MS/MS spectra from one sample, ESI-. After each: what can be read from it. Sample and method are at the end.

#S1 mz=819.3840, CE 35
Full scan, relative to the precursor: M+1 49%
819.3793   100 C43H55N4O12- precursor / 720.2864   23 / 697.3090   11 C40H45N2O9- / 639.2683   11 C37H39N2O8-
418.1154   8 / 401.1126   11 C23H17N2O5- / 396.1422   14 C22H22NO6- / 395.1349   19 C20H19N4O5-
390.0827   17 C21H14N2O6-• / 389.0744   10 C18H15NO9-• / 380.1246   6 / 298.0586   9
297.0505   88 C15H9N2O5- / 296.0421   39 C15H8N2O5-• / 295.0334   11 / 282.0393   9 C15H8NO5-
270.0396   7 C14H8NO5- / 116.9280   10
Call: Tentative composition C43H55N4O12-. Likely class: Naphthofurans. (p = 0.64). Retention time: 551 s.
Candidates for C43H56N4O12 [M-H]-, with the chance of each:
0.39 COC1C=COC2(C)Oc3c(C)c(O)c4c(c3C2=O)C(=O)C(C=NN2CCN(C)CC2)=C(NC(=O)C(C)=CC=CC(C)C(O)C(C)C(O)C(C)C(OC(C)=O)C1C)C4=O
0.08 CC1=CC=CC(C)C(O)C(C)C(O)C(C)C(CC(=O)O)C(C)C(CO)C=COC2(C)Oc3c(C)c(O)c4c(c3C2=O)C(=O)C(C=NN2CCN(C)CC2)=C(NC1=O)C4=O
0.03 COC1C=COC2(C)Oc3c(C)c(O)c4c(O)c(c(C=NN=CN5CCCC5)c(O)c4c3C2=O)NC(=O)C(C)=CC=CC(C)C(O)C(C)C(O)C(C)C(OC(C)=O)C1C
0.50 something else

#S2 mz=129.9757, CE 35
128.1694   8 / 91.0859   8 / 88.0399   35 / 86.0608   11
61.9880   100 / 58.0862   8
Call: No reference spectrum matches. No confident formula. The spectrum may be mixed. Retention time: 828 s.

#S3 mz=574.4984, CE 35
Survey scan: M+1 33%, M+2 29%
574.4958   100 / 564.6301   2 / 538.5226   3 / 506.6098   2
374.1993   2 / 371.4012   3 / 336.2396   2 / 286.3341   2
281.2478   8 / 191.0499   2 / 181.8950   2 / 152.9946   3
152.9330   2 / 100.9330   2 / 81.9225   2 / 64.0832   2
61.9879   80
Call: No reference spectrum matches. Candidate ion formulas, none certain: C34H69ClNO3- (39% of fragment height); C33H69NO4P- (39% of fragment height). Retention time: 676 s.

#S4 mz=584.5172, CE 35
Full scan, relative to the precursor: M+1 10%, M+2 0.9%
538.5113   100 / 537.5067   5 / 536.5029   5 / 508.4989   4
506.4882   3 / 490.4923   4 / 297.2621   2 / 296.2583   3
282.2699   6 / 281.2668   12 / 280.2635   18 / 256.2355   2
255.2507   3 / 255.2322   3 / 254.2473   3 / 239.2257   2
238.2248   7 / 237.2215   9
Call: Tentative composition C35H68NO5-. What was isolated is the M+2 isotope of that ion. Retention time: 656 s.

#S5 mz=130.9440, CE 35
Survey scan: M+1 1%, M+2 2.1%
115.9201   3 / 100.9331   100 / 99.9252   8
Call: Likely inorganic or metal-containing ion. (p = 0.80). Retention time: 488 s.

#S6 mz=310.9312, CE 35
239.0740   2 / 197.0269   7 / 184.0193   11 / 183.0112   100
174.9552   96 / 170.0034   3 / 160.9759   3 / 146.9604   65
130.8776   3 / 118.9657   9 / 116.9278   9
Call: Likely inorganic or metal-containing ion. (p = 0.80) The spectrum may be mixed. Retention time: 733 s.

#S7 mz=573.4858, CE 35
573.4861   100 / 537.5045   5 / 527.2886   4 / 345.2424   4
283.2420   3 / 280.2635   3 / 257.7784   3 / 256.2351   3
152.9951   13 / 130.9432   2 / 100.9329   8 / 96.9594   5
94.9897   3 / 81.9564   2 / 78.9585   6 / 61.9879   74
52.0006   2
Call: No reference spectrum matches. Candidate ion formulas, none certain: C32H65N2O6- (31% of fragment height). Retention time: 658 s.

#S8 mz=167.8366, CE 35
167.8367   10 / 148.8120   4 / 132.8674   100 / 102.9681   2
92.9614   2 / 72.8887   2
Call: Likely inorganic or metal-containing ion. (p = 0.65). Retention time: 764 s.

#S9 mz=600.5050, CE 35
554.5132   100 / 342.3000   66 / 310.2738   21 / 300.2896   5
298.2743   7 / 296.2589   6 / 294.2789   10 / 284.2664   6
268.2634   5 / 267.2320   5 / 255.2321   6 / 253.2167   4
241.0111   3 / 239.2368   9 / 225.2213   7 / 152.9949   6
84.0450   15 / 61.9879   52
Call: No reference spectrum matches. Candidate ion formulas, none certain: C35H70NO4S- (93% of fragment height). Retention time: 703 s.

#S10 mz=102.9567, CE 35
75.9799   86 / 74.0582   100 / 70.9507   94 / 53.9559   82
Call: Likely inorganic or metal-containing ion. (p = 0.65) The spectrum may be mixed. Retention time: 501 s.

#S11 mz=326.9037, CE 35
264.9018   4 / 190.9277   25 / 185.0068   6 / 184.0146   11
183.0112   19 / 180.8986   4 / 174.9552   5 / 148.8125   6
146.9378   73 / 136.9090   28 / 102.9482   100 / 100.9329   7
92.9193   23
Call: Likely inorganic or metal-containing ion. (p = 0.80) The spectrum may be mixed. Retention time: 539 s.

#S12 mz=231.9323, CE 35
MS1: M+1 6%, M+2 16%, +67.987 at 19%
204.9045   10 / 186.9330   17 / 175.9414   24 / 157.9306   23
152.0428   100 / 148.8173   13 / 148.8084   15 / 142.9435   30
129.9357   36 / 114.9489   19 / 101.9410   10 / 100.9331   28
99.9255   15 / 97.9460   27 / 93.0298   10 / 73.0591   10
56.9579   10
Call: Likely inorganic or metal-containing ion. (p = 0.80). Retention time: 745 s.

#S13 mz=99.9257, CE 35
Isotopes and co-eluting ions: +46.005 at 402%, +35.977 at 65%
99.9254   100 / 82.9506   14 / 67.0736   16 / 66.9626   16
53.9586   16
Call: Likely inorganic or metal-containing ion. (p = 0.65). Retention time: 841 s.

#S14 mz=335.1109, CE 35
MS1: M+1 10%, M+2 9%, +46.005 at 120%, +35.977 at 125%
267.0714   63 C10H19O4S2- (loss of C3H4N2) / 196.0424   56 C9H10NO2S- / 146.9377   42 / 138.9057   44
135.0302   100 C5H11S2- / 130.9433   55 / 100.9328   90 / 73.0112   26 C3H5S-
Call: Likely formula C13H24N2O4S2 ([M-H]-, ion C13H23N2O4S2-). Likely class: Carboxylic acids and derivatives. Another ion of the same compound would help confirm this. (p = 0.90). Retention time: 501 s.

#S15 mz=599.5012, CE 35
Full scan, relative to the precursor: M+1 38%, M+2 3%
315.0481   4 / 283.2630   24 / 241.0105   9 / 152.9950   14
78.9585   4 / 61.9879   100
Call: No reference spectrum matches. Candidate ion formulas, none certain: C34H67N2O6- (49% of fragment height). Retention time: 710 s.

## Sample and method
Organism: Homo sapiens
Instrument: Thermo Fusion Tribrid Orbitrap
Study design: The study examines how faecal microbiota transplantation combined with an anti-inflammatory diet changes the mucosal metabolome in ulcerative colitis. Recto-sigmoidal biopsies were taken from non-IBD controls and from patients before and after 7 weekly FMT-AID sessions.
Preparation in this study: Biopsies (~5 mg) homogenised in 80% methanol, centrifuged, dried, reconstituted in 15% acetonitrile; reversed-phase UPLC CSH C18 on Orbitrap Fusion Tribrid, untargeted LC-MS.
Sample metadata: treatment: before FMT-AID; clinical group: ulcerative colitis; material: colon biopsy; factor: Pre-FMT
Project: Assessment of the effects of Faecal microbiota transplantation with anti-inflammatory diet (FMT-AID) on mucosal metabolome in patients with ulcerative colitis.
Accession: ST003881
